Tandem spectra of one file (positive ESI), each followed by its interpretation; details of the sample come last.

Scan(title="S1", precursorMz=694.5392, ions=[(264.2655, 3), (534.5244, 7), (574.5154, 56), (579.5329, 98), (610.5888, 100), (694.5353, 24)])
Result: The ion is C37H77NO8P+. Elutes at 422 s.

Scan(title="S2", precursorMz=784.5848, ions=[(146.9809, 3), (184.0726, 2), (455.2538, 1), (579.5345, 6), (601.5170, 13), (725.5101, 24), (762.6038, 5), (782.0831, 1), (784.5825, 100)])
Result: Best ion formula, uncertain: C42H84NNaO8P+. Class: Glycerophospholipids. Elutes at 423 s.
Peak assignments: 784.5825 precursor; 725.5101 C39H75NaO8P+ (loss of C3H9N); 146.9809 C2H5NaO4P+

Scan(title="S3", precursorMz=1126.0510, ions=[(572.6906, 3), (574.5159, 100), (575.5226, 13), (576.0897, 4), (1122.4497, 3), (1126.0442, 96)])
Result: Best ion formula, uncertain: C70H138N2NaO6+. This ion alone may not settle the call. Some main peaks are unassigned, so the spectrum may be mixed. Elutes at 426 s.

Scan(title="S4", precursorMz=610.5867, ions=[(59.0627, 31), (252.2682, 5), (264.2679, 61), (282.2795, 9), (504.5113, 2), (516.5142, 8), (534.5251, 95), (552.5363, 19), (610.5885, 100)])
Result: Likely inorganic or metal-containing ion. A better scan would help confirm this. Elutes at 432 s.

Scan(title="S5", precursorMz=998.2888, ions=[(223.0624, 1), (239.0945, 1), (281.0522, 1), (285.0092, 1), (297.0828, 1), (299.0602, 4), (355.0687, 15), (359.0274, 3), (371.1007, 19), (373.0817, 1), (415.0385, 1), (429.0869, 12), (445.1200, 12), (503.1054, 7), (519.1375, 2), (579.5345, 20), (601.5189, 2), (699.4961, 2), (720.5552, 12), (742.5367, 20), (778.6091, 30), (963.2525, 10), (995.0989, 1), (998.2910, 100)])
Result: Likely siloxane background ion. A better scan would help confirm this. Elutes at 434 s.

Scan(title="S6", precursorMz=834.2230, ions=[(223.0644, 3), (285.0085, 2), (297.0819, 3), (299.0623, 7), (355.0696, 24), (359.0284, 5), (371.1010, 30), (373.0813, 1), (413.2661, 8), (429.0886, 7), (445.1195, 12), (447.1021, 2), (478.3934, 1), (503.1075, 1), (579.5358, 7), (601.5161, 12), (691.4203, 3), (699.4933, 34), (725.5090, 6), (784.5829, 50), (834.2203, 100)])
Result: Likely siloxane background ion. A better scan would help confirm this. Elutes at 442 s.

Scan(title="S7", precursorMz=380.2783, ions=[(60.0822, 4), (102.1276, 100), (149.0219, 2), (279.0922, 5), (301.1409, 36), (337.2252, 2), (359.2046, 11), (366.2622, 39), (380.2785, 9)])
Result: Best ion formula, uncertain: C22H38NO4+. A better scan would help confirm this. Elutes at 443 s.
Peak assignments: 380.2785 precursor; 366.2622 C21H36NO4+ (loss of CH2); 102.1276 C6H16N+

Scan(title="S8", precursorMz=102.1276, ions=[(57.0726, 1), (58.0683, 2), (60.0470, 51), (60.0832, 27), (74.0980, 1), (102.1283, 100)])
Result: Best ion formula, uncertain: C6H16N+. Elutes at 445 s.

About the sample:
Organism or sample type: Mus musculus
Run type: standard
Method: QTOF positive mode
Material: lipid standards
Data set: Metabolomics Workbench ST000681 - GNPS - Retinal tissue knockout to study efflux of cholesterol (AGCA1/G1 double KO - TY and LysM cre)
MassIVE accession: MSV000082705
